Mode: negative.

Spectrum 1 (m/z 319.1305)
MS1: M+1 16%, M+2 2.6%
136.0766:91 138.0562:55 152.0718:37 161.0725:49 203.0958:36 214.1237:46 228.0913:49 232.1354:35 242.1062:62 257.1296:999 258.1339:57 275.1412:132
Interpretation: Ion C16H19N2O5-, likely [M-H]- of C16H20N2O5; structure open. RT = 8.1 min Energy setting: 30.
Peak assignments: 257.1296 C15H17N2O2- (CH2O3 lost); 214.1237 C14H16NO- (C2H3NO4 lost); 161.0725 C9H9N2O- (C7H10O4 lost); 138.0562 C7H8NO2- (C9H11NO3 lost); 136.0766 C8H10NO- (C8H9NO4 lost)

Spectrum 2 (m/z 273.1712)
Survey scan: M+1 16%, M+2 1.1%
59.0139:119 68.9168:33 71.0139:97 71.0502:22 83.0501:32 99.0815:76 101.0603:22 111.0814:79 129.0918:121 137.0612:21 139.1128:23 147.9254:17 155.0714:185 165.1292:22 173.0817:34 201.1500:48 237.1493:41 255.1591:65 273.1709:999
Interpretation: A weak lead: FA 14:1;O3, C14H26O5, [M-H]-. RT = 8.3 min Energy setting: 30.
Peak assignments: 273.1709 precursor; 255.1591 C14H23O4- (H2O lost); 237.1493 C14H21O3- (2 H2O lost); 201.1500 C11H21O3- (C3H4O2 lost); 173.0817 C8H13O4- (C6H12O lost); 165.1292 C11H17O- (C3H8O4 lost); 155.0714 C8H11O3- (C6H14O2 lost); 139.1128 C9H15O- (C5H10O4 lost); 137.0612 C8H9O2- (C6H16O3 lost); 129.0918 C7H13O2- (C7H12O3 lost); 111.0814 C7H11O- (C7H14O4 lost); 101.0603 C5H9O2- (C9H16O3 lost); 99.0815 C6H11O- (C8H14O4 lost); 83.0501 C5H7O- (C9H18O4 lost); 71.0502 C4H7O-; 71.0139 C3H3O2-; 59.0139 C2H3O2-

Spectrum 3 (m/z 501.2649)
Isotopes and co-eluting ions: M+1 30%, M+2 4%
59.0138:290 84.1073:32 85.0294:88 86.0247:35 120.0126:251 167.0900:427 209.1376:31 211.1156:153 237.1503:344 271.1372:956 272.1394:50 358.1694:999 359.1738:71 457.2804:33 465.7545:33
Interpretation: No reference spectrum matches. Formula: undetermined. RT = 8.5 min Energy setting: 30.

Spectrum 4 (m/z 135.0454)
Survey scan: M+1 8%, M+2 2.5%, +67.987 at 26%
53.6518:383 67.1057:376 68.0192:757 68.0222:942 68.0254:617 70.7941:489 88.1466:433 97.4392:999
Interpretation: The ion is C8H7O2-. Some main peaks are unassigned, so the spectrum may be mixed. RT = 8.3 min Energy setting: 30.

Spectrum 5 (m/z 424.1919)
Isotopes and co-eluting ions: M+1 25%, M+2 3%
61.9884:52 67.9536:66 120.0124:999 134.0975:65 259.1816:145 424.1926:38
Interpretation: Best ion formula, uncertain: C20H30N3O5S-. Class: Carboxylic acids and derivatives. RT = 8.2 min Energy setting: 30.
Peak assignments: 424.1926 precursor; 259.1816 C16H23N2O- (C4H7NO4S lost); 134.0975 C9H12N-; 120.0124 C3H6NO2S-

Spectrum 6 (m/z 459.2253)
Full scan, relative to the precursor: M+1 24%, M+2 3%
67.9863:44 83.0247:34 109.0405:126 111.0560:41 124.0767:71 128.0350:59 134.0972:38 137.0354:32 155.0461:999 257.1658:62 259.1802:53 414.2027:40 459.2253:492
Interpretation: Best ion formula, uncertain: C23H31N4O6-. RT = 8.5 min Energy setting: 30.
Peak assignments: 459.2253 precursor; 259.1802 C16H23N2O-; 257.1658 C16H21N2O-; 155.0461 C6H7N2O3-; 128.0350 C5H6NO3-; 124.0767 C7H10NO-; 111.0560 C5H7N2O-; 109.0405 C5H5N2O-

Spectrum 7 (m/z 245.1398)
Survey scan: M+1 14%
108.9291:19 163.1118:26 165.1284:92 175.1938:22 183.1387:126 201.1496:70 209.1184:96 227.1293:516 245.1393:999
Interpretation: Tentatively 5-hydroxydodecanedioic acid, O=C(O)CCCCCCC(O)CCCC(=O)O or a related isomer (C12H22O5, [M-H]-). RT = 8.3 min Energy setting: 30.
Peak assignments: 245.1393 precursor; 227.1293 C12H19O4- (H2O lost); 209.1184 C12H17O3- (2 H2O lost); 201.1496 C11H21O3- (CO2 lost); 183.1387 C11H19O2- (CH2O3 lost); 165.1284 C11H17O- (CH4O4 lost); 163.1118 C11H15O- (CH6O4 lost)
Candidates for C12H22O5 [M-H]-, with the chance of each: 5-hydroxydodecanedioic acid, O=C(O)CCCCCCC(O)CCCC(=O)O 20%; 6-hydroxydodecanedioic acid, O=C(O)CCCCCC(O)CCCCC(=O)O 16%; 4-hydroxydodecanedioic acid, O=C(O)CCCCCCCC(O)CCC(=O)O (in silico) 6%; something else 58%

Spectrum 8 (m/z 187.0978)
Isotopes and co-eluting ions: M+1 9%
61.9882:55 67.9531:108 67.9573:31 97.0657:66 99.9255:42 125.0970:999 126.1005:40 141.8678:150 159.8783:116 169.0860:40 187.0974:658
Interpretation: Ion C9H15O4-, likely [M-H]- of C9H16O4; structure open. RT = 8.1 min Energy setting: 30.
Peak assignments: 187.0974 precursor; 169.0860 C9H13O3- (H2O lost); 125.0970 C8H13O- (CH2O3 lost); 97.0657 C6H9O- (C3H6O3 lost)
Candidates for C9H16O4 [M-H]-, with the chance of each: Azelaic acid, O=C(O)CCCCCCCC(=O)O 30%; something else 70%

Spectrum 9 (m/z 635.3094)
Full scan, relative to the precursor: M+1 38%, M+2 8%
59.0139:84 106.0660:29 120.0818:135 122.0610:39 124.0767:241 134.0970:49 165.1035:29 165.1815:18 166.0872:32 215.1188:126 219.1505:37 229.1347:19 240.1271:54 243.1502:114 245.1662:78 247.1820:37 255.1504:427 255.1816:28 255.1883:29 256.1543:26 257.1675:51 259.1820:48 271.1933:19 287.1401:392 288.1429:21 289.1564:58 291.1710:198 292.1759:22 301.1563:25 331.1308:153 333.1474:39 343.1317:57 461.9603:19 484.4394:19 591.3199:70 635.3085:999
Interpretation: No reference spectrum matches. Formula: undetermined. Mass differences fit CO2 to 591.3199. RT = 8.5 min Energy setting: 30.

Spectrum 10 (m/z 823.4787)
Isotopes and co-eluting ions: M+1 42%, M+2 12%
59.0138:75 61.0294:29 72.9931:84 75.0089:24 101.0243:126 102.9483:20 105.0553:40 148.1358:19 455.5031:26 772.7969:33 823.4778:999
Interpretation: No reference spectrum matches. Formula: undetermined. RT = 8.2 min Energy setting: 30.

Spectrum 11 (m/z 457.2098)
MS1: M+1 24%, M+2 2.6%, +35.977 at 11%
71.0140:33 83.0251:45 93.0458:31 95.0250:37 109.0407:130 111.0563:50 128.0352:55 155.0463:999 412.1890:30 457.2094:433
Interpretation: Best ion formula, uncertain: C23H29N4O6-. RT = 8.4 min Energy setting: 30.
Peak assignments: 457.2094 precursor; 155.0463 C6H7N2O3-; 128.0352 C5H6NO3-; 111.0563 C5H7N2O-; 109.0407 C5H5N2O-; 83.0251 C3H3N2O-

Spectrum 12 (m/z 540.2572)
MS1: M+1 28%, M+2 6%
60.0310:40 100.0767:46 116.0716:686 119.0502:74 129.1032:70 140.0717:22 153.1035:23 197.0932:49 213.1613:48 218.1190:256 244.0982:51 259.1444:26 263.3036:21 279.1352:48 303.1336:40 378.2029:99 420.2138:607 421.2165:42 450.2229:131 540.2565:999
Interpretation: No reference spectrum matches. Formula candidates: C25H38N3O10- (88% of fragment height). The first would be C25H39N3O10 as [M-H]-. Under C25H38N3O10-: assigned ions: 450.2229 C22H32N3O7-, 420.2138 C21H30N3O6-, 378.2029 C19H28N3O5-, 303.1336 C16H19N2O4-, 279.1352 C14H19N2O4-, 244.0982 C14H14NO3-, 218.1190 C13H16NO2-, 213.1613 C11H21N2O2-, 197.0932 C9H13N2O3-, 129.1032 C6H13N2O-, 119.0502 C8H7O-, 116.0716 C5H10NO2-, 100.0767 C5H10NO-. Mass differences fit C6H10O5 to 378.2029. RT = 8.1 min Energy setting: 30.

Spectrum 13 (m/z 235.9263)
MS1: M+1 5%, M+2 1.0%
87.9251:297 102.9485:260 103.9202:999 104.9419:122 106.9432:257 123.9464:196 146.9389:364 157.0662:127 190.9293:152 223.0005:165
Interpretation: Likely inorganic or metal-containing ion. RT = 8.5 min Energy setting: 30.

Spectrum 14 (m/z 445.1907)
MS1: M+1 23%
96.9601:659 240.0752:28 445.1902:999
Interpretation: The ion is C21H33O8S-. Class: Steroids and steroid derivatives. A better scan would help confirm this. RT = 8.3 min Energy setting: 30.
Peak assignments: 445.1902 precursor; 96.9601 HO4S-

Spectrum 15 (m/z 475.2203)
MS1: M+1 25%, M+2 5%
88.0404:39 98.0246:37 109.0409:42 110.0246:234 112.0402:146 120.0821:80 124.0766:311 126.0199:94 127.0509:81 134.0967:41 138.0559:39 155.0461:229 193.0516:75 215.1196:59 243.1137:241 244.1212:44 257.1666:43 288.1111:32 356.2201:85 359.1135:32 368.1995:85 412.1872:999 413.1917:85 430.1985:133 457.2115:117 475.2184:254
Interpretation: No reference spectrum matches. Formula candidates: C21H36N2O8P- (100% of fragment height). Mass differences fit CH3NO to 430.1985. RT = 8.1 min Energy setting: 30.

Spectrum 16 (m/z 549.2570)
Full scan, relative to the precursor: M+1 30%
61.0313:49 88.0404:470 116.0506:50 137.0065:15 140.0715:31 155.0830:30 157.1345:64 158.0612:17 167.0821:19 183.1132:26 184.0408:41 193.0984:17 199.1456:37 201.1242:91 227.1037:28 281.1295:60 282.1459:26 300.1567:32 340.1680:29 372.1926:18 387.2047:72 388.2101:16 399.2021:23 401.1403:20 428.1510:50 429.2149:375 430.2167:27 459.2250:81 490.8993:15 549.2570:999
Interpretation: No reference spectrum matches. Formula candidates: C26H37N4O9- (88% of fragment height). Mass differences fit C6H10O5 to 387.2047. RT = 8.3 min Energy setting: 30.

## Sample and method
Mass spectrometer: Thermo Scientific Q Exactive Plus
Repository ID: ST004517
